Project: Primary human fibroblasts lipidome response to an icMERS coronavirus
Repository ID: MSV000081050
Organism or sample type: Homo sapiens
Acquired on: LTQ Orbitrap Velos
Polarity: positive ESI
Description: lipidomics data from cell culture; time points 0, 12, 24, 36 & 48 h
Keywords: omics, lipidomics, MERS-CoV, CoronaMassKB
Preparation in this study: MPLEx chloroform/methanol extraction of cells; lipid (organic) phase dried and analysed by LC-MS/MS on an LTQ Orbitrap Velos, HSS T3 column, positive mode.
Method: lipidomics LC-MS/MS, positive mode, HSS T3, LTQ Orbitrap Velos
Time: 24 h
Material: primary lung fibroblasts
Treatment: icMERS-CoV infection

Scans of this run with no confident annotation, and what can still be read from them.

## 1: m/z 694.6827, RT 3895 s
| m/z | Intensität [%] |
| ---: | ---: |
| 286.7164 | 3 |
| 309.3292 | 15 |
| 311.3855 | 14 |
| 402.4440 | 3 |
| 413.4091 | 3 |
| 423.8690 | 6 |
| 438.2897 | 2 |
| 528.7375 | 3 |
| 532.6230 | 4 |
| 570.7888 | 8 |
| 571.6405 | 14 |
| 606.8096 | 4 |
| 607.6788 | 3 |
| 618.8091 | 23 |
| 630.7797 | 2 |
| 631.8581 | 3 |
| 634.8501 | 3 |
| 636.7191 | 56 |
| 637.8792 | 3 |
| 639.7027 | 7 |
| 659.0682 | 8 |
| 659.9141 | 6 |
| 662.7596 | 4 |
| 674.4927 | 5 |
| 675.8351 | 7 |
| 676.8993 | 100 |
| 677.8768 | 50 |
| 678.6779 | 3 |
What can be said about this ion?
Reads as inorganic or metal-containing ion. Confidence 0.65.

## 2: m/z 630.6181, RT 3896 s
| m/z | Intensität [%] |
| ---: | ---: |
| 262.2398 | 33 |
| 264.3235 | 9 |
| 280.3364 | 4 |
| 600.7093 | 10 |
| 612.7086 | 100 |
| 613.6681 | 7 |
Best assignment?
The ion is C42H80NO2+. This scan alone may not settle the call. Much of the strong signal is not assigned to this ion.

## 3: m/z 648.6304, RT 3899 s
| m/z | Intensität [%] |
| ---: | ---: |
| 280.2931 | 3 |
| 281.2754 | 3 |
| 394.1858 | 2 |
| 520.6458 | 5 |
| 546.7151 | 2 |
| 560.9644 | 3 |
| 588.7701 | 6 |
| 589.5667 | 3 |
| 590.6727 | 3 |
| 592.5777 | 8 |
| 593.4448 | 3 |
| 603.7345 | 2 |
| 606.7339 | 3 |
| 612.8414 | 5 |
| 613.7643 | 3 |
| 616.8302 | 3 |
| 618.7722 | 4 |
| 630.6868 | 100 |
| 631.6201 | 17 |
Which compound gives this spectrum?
Tentative composition C42H82NO3+.

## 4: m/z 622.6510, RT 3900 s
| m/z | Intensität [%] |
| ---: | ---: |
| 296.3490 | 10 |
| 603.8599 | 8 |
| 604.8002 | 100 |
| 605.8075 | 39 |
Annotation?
Tentative composition C41H84NO2+.

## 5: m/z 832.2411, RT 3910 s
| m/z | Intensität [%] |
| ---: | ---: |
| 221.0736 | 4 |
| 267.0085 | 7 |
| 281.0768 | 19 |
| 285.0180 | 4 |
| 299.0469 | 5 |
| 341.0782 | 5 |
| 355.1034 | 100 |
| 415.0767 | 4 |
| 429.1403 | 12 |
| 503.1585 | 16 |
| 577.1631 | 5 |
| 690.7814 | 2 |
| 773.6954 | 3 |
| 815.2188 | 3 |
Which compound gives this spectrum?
Reads as siloxane background ion. This scan alone may not settle the call. Confidence 0.93.

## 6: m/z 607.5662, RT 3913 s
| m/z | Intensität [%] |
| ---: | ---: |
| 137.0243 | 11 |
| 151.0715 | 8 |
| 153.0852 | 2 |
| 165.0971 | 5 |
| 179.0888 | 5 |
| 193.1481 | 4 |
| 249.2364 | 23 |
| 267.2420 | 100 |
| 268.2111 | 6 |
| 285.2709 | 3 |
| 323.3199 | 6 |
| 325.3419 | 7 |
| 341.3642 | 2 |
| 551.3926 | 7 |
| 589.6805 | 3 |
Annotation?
The ion is C39H75O4+. This scan alone may not settle the call.

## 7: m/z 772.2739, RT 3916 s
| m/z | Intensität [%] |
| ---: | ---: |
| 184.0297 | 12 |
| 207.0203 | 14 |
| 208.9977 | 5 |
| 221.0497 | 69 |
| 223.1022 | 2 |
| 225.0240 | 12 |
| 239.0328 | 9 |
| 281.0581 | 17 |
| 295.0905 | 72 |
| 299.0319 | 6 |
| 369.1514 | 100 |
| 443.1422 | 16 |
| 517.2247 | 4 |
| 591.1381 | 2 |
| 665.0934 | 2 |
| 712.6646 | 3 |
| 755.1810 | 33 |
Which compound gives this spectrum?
Reads as siloxane background ion. This scan alone may not settle the call. Confidence 0.93.

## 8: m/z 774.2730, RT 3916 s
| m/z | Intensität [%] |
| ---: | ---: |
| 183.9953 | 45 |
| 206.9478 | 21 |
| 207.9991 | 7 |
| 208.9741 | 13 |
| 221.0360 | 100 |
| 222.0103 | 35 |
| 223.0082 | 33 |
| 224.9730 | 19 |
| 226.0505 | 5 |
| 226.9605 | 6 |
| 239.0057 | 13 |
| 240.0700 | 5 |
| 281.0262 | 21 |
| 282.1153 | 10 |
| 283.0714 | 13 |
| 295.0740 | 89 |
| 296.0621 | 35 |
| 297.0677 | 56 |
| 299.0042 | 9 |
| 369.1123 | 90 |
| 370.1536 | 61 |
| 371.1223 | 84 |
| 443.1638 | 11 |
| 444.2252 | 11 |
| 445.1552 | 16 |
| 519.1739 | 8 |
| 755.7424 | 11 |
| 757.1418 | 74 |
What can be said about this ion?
Reads as siloxane background ion. This scan alone may not settle the call. Confidence 0.93.

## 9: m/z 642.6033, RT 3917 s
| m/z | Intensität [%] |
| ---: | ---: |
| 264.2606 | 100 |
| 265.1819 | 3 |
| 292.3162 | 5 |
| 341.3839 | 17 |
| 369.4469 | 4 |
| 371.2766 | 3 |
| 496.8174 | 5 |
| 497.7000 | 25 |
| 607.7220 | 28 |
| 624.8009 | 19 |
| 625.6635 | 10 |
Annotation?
Tentative composition C39H80NO5+. Much of the strong signal is not assigned to this ion.

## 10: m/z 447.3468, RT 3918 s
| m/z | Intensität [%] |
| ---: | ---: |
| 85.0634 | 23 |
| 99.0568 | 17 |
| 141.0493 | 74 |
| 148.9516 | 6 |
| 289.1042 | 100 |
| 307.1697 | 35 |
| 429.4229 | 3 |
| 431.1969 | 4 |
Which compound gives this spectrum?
Tentative composition C28H47O4+. This scan alone may not settle the call. Much of the strong signal is not assigned to this ion.

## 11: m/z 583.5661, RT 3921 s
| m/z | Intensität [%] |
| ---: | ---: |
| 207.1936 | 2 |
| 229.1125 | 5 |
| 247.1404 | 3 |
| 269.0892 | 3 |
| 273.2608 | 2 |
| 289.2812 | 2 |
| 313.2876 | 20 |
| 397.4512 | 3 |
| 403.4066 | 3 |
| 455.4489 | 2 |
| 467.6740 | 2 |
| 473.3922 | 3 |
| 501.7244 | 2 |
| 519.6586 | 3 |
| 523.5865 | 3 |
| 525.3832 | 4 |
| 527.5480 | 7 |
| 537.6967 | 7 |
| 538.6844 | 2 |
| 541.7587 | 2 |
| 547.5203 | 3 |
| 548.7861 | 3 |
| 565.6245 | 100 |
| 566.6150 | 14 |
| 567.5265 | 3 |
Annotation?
Tentative composition C37H75O4+. This scan alone may not settle the call. Much of the strong signal is not assigned to this ion.

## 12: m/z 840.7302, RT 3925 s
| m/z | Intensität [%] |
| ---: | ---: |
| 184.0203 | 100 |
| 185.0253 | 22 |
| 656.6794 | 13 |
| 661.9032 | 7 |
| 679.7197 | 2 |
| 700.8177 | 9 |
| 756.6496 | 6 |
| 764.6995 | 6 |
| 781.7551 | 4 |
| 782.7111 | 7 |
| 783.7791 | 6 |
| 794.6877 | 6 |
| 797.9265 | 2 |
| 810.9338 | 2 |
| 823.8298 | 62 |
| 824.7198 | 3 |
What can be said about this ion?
Tentative composition C50H98NO8+.

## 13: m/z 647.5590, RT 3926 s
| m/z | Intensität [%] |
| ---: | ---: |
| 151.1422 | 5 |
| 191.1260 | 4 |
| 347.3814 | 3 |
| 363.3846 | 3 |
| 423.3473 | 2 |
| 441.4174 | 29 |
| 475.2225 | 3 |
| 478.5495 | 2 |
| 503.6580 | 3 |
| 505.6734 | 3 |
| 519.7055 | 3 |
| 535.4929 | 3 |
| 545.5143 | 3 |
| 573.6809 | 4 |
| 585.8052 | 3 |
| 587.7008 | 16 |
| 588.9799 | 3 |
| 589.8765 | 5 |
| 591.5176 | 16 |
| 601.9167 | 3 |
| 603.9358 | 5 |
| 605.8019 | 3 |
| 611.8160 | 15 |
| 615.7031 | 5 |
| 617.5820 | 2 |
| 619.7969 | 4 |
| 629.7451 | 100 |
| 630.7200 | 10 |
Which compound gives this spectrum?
Reads as inorganic or metal-containing ion. Confidence 0.65.

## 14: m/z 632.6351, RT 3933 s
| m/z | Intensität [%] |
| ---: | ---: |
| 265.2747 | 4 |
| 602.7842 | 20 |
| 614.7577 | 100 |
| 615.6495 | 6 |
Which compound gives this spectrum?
The ion is C42H82NO2+. This scan alone may not settle the call. Much of the strong signal is not assigned to this ion.

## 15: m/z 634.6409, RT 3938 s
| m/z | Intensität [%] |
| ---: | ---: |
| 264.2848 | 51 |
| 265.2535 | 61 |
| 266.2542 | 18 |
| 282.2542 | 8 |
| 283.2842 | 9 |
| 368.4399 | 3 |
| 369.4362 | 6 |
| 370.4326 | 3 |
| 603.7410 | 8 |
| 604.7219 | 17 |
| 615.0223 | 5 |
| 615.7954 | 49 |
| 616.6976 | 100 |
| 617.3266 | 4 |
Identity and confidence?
Reads as inorganic or metal-containing ion. This scan alone may not settle the call. Confidence 0.78.

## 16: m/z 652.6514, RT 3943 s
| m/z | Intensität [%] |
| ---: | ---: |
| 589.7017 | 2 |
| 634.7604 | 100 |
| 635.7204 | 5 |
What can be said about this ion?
Reads as inorganic or metal-containing ion. Confidence 0.65.

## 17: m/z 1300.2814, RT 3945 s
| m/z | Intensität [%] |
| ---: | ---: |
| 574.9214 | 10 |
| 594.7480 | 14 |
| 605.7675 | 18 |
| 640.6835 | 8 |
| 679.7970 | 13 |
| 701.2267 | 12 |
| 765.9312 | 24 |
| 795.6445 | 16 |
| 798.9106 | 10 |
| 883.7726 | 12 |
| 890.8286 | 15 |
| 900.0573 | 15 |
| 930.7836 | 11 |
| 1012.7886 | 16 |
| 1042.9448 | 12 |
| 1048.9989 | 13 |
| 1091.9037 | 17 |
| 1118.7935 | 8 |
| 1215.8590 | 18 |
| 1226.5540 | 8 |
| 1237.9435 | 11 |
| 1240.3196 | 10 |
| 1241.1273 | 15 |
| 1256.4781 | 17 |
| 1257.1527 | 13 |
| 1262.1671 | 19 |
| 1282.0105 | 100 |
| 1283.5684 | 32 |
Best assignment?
Tentative composition C84H167N2O6+. Another ion of the same compound would help confirm this. Much of the strong signal is not assigned to this ion.

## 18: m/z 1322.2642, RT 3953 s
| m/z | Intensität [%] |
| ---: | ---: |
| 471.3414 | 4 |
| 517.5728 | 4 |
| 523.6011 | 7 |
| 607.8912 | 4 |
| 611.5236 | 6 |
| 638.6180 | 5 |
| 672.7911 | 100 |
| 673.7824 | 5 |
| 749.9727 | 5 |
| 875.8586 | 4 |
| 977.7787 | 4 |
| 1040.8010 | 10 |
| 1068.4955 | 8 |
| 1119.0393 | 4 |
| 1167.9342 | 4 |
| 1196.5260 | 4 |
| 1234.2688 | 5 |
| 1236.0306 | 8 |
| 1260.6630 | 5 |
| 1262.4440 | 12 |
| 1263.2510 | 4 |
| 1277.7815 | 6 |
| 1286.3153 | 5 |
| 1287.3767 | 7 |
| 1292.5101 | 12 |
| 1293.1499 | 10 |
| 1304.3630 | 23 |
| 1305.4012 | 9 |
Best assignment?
The ion is C84H166N2NaO6+. Another ion of the same compound would help confirm this. Much of the strong signal is not assigned to this ion.

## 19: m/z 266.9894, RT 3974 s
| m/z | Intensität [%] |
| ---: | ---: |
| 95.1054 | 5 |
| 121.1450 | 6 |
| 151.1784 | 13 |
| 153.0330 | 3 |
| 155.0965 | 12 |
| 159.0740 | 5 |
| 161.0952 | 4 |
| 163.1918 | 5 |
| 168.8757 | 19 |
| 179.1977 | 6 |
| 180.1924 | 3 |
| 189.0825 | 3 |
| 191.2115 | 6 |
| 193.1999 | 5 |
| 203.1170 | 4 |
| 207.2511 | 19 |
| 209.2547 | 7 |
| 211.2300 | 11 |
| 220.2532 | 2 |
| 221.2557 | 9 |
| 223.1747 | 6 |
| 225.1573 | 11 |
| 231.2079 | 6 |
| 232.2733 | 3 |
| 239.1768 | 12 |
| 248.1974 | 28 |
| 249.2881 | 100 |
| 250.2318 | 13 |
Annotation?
Reads as inorganic or metal-containing ion. This scan alone may not settle the call. Confidence 0.78.
